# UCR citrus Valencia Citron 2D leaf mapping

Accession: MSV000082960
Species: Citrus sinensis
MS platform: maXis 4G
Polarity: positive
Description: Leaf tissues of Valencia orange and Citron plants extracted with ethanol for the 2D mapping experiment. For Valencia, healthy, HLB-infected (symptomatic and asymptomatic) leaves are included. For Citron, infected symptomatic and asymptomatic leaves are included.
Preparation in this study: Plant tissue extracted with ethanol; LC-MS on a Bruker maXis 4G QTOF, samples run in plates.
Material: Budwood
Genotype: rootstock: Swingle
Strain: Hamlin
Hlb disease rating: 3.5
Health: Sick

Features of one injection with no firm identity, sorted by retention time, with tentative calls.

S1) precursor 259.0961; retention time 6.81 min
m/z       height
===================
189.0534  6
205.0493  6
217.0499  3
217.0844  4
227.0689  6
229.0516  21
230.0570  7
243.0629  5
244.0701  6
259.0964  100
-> Ion C15H15O4+, likely [M+H]+ of C15H14O4; structure open.

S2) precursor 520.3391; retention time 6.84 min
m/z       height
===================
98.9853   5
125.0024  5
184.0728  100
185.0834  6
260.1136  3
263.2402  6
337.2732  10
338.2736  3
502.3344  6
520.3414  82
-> Tentatively the lipid LPC 18:2 (C26H50NO7P, [M+H]+). (p = 0.73).
Peaks:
- 520.3414 = precursor
- 337.2732 = C21H37O3+
- 184.0728 = C5H15NO4P+
- 98.9853 = H4O4P+

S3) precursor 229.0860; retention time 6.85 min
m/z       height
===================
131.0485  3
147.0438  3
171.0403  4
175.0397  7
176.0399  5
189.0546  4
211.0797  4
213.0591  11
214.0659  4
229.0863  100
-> The ion is C14H13O3+.

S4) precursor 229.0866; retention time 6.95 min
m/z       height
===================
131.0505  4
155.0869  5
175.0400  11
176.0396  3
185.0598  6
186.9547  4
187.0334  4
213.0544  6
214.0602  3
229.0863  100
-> The ion is C14H13O3+.

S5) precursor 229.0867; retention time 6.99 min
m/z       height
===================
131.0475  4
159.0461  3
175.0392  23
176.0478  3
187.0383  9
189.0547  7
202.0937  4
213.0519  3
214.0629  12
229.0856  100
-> Ion C14H13O3+, likely [M+H]+ of C14H12O3; structure open. Class: Coumarins and derivatives. (p = 0.76).
Candidates, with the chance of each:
- 0.05 Seselin, CC1(C)C=Cc2c(ccc3ccc(=O)oc23)O1 as [M+H]+
- 0.04 Marmesin, CC(C)(O)C1Cc2cc3ccc(=O)oc3cc2O1 as [M+H-H2O]+
- 0.04 2-prop-1-en-2-yl-2,3-dihydrofuro[2,3-g]chromen-6-one, C=C(C)C1Cc2cc3oc(=O)ccc3cc2O1 as [M+H]+
- 0.87 other
Peaks:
- 229.0856 = precursor
- 189.0547 = C11H9O3+ (C3H4 lost)
- 187.0383 = C11H7O3+ (C3H6 lost)
- 175.0392 = C10H7O3+ (C4H6 lost)

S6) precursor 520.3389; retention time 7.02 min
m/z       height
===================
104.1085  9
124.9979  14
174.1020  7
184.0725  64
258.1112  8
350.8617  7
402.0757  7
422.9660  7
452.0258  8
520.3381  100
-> Tentatively the lipid LPC 18:2 (C26H50NO7P, [M+H]+). (p = 0.58).
Peaks:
- 520.3381 = precursor
- 184.0725 = C5H15NO4P+

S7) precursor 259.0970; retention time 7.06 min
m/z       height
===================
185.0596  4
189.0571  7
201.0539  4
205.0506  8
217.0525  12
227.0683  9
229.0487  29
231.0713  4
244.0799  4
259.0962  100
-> Ion C15H15O4+, likely [M+H]+ of C15H14O4; structure open. Class: Coumarins and derivatives. (p = 0.75).
Peaks:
- 259.0962 = precursor
- 229.0487 = C13H9O4+ (C2H6 lost)
- 227.0683 = C14H11O3+ (CH4O lost)
- 205.0506 = C11H9O4+ (C4H6 lost)
- 201.0539 = C12H9O3+ (C3H6O lost)
- 185.0596 = C12H9O2+ (C3H6O2 lost)

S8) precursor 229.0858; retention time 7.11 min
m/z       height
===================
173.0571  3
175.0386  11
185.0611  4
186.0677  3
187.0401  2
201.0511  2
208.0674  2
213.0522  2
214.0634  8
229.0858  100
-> The ion is C14H13O3+.

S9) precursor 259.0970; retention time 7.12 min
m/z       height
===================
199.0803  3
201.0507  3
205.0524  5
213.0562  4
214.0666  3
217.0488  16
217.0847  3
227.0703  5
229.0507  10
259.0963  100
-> Ion C15H15O4+, likely [M+H]+ of C15H14O4; structure open. Class: Coumarins and derivatives. (p = 0.75).
Peaks:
- 259.0963 = precursor
- 229.0507 = C13H9O4+ (C2H6 lost)
- 227.0703 = C14H11O3+ (CH4O lost)
- 217.0847 = C13H13O3+ (C2H2O lost)
- 217.0488 = C12H9O4+ (C3H6 lost)
- 213.0562 = C13H9O3+ (C2H6O lost)

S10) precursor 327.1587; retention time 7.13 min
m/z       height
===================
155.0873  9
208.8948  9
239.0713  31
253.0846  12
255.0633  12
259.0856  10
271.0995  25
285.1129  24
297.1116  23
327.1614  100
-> Best ion formula, uncertain: C20H23O4+.

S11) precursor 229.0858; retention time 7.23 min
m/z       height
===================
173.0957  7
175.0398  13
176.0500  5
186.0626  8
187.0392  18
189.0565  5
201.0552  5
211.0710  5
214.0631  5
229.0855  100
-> Ion C14H13O3+, likely [M+H]+ of C14H12O3; structure open.

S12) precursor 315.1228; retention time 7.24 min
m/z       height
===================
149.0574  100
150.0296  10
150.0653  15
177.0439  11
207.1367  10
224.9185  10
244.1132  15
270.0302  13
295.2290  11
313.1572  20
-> Best ion formula, uncertain: C18H19O5+. This scan alone may not settle the call. Much of the strong signal is not assigned to this ion.

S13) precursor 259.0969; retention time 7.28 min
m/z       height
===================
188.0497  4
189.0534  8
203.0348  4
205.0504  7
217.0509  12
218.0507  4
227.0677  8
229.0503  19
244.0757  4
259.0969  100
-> Ion C15H15O4+, likely [M+H]+ of C15H14O4; structure open. (p = 0.84).
Candidates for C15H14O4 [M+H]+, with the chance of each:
- 0.24 Xanthoxyletin, COc1c2c(cc3oc(=O)ccc13)OC(C)(C)C=C2
- 0.07 5-Methoxyseselin, COc1cc2c(c3oc(=O)ccc13)C=CC(C)(C)O2
- 0.69 other
Peaks:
- 259.0969 = precursor
- 229.0503 = C13H9O4+ (C2H6 lost)
- 217.0509 = C12H9O4+ (C3H6 lost)
- 205.0504 = C11H9O4+ (C4H6 lost)
- 203.0348 = C11H7O4+ (C4H8 lost)
- 189.0534 = C11H9O3+ (C4H6O lost)

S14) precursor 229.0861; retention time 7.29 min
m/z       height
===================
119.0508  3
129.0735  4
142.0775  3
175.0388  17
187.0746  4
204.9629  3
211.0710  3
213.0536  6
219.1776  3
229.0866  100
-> The ion is C14H13O3+.

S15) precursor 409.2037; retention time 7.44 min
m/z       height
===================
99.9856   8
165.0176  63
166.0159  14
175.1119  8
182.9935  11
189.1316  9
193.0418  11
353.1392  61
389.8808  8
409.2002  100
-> Best ion formula, uncertain: C25H29O5+. (p = 0.60).
Peaks:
- 409.2002 = precursor
- 353.1392 = C21H21O5+ (C4H8 lost)
- 175.1119 = C12H15O+
- 165.0176 = C8H5O4+
